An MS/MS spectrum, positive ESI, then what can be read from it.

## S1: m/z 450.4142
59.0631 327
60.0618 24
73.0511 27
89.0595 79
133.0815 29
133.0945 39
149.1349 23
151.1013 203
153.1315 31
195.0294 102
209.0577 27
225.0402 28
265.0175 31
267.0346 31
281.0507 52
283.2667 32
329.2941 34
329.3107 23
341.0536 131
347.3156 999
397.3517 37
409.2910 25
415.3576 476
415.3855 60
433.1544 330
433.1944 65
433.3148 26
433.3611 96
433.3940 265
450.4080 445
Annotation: Ion formula probably C25H56NO5+. A better scan would help confirm this. RT 3.9 min.

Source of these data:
Organism or sample type: Homo sapiens
Study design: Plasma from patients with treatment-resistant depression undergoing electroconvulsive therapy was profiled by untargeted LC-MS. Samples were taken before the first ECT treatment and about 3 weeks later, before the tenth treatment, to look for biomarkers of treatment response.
Material: blood plasma
Method: QTOF positive mode
Clinical group: treatment-resistant depression
Treatment: electroconvulsive therapy
Time: baseline before first ECT
Title: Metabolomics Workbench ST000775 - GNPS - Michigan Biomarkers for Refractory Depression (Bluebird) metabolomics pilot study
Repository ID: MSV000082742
